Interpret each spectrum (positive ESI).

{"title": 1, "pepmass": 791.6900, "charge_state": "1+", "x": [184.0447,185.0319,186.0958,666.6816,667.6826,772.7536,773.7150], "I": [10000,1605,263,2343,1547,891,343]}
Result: Ion formula probably C45H94N2O6P+. The selected precursor is its M+2 isotope peak. tR 23.7 min.

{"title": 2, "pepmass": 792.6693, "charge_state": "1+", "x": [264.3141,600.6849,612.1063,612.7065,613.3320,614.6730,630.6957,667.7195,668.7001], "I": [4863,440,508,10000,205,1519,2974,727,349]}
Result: Ion formula C48H90NO7+; adduct and structure open. This scan alone may not settle the call. Some main peaks are unassigned, so the spectrum may be mixed. tR 23.5 min.

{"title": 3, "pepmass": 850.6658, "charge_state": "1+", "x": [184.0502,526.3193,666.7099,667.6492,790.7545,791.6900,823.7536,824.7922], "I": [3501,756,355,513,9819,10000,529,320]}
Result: Ion formula probably C50H93NO7P+. This scan alone may not settle the call. Some main peaks are unassigned, so the spectrum may be mixed. tR 23.9 min.

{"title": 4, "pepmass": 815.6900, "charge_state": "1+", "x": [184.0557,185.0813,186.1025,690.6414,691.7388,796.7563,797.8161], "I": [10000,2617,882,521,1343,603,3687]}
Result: Ion formula probably C47H94N2O6P+. The selected precursor is its M+2 isotope peak. tR 23.0 min.

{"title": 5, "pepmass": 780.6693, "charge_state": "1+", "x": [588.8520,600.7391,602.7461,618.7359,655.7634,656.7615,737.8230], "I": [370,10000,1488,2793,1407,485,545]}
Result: Ion formula C47H90NO7+; adduct and structure open. This scan alone may not settle the call. Some main peaks are unassigned, so the spectrum may be mixed. tR 24.1 min.

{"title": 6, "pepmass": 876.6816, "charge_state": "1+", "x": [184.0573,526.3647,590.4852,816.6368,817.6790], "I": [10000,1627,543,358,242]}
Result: Ion formula probably C52H95NO7P+. This scan alone may not settle the call. tR 23.8 min.

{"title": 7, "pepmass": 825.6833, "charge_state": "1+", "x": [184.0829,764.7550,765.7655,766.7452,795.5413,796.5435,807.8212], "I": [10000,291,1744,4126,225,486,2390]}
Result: Likely the lipid SM 43:3;O2 (C48H93N2O6P, [M+H]+). This scan alone may not settle the call. (p = 0.83). tR 22.8 min.
Peak assignments: m/z 184.0829 C8H12N2O3+•

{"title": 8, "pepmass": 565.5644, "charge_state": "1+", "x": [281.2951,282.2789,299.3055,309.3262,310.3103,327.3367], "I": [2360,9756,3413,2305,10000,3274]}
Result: Likely N-[2-(hexadecanoylamino)ethyl]octadecanamide, CCCCCCCCCCCCCCCCCC(=O)NCCNC(=O)CCCCCCCCCCCCCCC or a close isomer (C36H72N2O2, [M+H]+). (p = 0.73). tR 22.9 min.
Possible structures for C36H72N2O2 [M+H]+ (probability): N-[2-(hexadecanoylamino)ethyl]octadecanamide, CCCCCCCCCCCCCCCCCC(=O)NCCNC(=O)CCCCCCCCCCCCCCC, p=0.73; other, p=0.27
Peak assignments: m/z 327.3367 C20H43N2O+; m/z 310.3103 C20H40NO+; m/z 309.3262 C20H41N2+; m/z 299.3055 C18H39N2O+; m/z 282.2789 C18H36NO+; m/z 281.2951 C18H37N2+

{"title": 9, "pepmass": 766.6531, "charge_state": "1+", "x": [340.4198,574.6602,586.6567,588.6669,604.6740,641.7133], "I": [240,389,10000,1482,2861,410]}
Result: Ion formula C46H88NO7+; adduct and structure open. This scan alone may not settle the call. tR 23.6 min.

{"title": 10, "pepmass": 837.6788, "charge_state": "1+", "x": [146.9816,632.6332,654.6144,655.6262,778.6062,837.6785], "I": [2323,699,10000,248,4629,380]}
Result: Likely the lipid SM 42:1;O2 (C47H95N2O6P, [M+Na]+). (p = 0.83). tR 23.6 min.
Peak assignments: m/z 837.6785 C47H95N2NaO6P+ (precursor); m/z 778.6062 C44H86NNaO6P+ loss of C3H9N; m/z 632.6332 C42H82NO2+; m/z 146.9816 C2H5NaO4P+

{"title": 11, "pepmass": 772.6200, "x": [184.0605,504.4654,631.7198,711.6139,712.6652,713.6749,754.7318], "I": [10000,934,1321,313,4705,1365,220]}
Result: Likely the lipid PC O-36:2 (C44H86NO7P, [M+H]+). This scan alone may not settle the call. (p = 0.79). tR 22.8 min.
Peak assignments: m/z 184.0605 C8H10NO4+

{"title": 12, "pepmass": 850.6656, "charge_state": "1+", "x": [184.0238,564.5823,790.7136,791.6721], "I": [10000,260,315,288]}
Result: Ion formula probably C50H93NO7P+. This scan alone may not settle the call. tR 22.9 min.

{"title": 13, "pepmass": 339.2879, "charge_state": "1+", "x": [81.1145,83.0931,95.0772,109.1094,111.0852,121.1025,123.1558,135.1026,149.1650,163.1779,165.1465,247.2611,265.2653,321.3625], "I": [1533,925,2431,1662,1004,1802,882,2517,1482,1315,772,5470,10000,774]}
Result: Ion formula C21H39O3+; adduct and structure open. This scan alone may not settle the call. tR 23.4 min.

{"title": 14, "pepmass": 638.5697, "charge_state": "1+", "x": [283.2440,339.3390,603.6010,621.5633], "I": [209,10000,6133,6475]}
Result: Ion formula C39H76NO5+; adduct and structure open. This scan alone may not settle the call. Some main peaks are unassigned, so the spectrum may be mixed. tR 23.4 min.

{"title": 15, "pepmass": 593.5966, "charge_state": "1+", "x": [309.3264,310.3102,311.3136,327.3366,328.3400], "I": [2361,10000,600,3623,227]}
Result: Likely CCCCCCCCCCCCCCCCCC(=O)NCCNC(=O)CCCCCCCCCCCCCCCCC or a close isomer (C38H76N2O2, [M+H]+). (p = 0.75). tR 24.0 min.
Possible structures for C38H76N2O2 [M+H]+ (probability): CCCCCCCCCCCCCCCCCC(=O)NCCNC(=O)CCCCCCCCCCCCCCCCC, p=0.75; other, p=0.25
Peak assignments: m/z 327.3366 C20H43N2O+; m/z 310.3102 C20H40NO+; m/z 309.3264 C20H41N2+

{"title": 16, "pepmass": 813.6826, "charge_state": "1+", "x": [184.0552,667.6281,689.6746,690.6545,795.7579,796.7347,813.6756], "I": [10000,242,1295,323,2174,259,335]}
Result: Ion formula probably C47H94N2O6P+. This scan alone may not settle the call. Some main peaks are unassigned, so the spectrum may be mixed. tR 23.0 min.

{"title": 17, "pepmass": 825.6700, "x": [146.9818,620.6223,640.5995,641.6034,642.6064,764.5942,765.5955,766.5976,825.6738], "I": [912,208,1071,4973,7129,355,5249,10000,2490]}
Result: Tentatively the lipid SM 41:1;O2 (C46H93N2O6P, [M+Na]+). The selected precursor is its M+2 isotope peak. (p = 0.69). tR 23.9 min.

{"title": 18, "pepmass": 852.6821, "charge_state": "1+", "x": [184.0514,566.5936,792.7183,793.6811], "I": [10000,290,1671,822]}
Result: Likely the lipid PC O-42:4 (C50H94NO7P, [M+H]+). This scan alone may not settle the call. (p = 0.79). tR 24.0 min.
Peak assignments: m/z 793.6811 C49H94O5P+ loss of CHNO2

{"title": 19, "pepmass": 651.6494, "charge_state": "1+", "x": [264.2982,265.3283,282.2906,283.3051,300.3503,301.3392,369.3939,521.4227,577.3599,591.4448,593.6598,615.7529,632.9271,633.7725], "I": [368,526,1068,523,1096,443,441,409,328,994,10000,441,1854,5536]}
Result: Reads as inorganic or metal-containing ion. This scan alone may not settle the call. (p = 0.78). tR 24.0 min.

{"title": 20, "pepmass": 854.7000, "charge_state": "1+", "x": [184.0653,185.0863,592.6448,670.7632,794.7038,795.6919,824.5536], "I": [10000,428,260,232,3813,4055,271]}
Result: Ion formula probably C50H97NO7P+. This scan alone may not settle the call. (p = 0.79). tR 24.1 min.

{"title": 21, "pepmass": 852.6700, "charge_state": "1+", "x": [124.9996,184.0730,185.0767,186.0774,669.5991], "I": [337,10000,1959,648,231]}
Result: Likely the lipid PC O-42:5 (C50H92NO7P, [M+H]+). The selected precursor is its M+2 isotope peak. (p = 0.72). tR 23.0 min.

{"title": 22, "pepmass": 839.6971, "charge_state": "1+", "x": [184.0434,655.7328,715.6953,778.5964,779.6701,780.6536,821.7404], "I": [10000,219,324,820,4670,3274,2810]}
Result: Ion formula probably C49H96N2O6P+. This scan alone may not settle the call. tR 23.4 min.

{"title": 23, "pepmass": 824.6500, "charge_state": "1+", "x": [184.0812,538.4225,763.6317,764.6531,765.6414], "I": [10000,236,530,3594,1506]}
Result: Ion formula probably C48H91NO7P+. tR 23.0 min.

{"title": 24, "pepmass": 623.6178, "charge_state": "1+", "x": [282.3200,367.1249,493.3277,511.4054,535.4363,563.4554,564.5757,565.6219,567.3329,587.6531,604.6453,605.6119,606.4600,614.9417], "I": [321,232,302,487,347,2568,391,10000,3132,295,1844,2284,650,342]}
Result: Reads as inorganic or metal-containing ion. This scan alone may not settle the call. (p = 0.78). tR 22.9 min.

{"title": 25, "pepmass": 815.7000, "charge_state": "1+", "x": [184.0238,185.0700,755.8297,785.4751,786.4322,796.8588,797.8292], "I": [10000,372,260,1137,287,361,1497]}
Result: Ion formula probably C47H96N2O6P+. This scan alone may not settle the call. tR 23.8 min.

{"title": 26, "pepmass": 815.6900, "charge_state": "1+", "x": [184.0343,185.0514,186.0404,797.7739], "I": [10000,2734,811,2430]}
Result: Ion formula probably C47H94N2O6P+. The selected precursor is its M+2 isotope peak. tR 23.5 min.

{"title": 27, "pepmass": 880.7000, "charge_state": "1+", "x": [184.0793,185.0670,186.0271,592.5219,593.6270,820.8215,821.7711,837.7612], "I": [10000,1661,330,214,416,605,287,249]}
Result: Ion formula probably C52H97NO7P+. The selected precursor is its M+2 isotope peak. tR 24.0 min.

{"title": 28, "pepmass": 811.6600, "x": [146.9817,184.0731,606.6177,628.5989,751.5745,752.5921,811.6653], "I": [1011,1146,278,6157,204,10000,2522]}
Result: Likely the lipid SM 40:0;O2 (C45H93N2O6P, [M+Na]+). (p = 0.77). tR 23.7 min.
Peak assignments: m/z 811.6653 C45H93N2NaO6P+ (precursor); m/z 752.5921 C42H84NNaO6P+ loss of C3H9N; m/z 146.9817 C2H5NaO4P+

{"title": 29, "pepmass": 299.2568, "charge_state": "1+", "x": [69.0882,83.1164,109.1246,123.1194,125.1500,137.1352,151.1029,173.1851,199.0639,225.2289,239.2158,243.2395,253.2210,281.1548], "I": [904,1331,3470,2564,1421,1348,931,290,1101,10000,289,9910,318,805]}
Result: Ion formula probably C18H35O3+. This scan alone may not settle the call. Some main peaks are unassigned, so the spectrum may be mixed. tR 22.8 min.

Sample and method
Organism or sample type: Homo sapiens
Instrument: LTQ Velos ETD
Material: blood plasma
Method: LC-MS/MS lipidomics, positive mode
Project: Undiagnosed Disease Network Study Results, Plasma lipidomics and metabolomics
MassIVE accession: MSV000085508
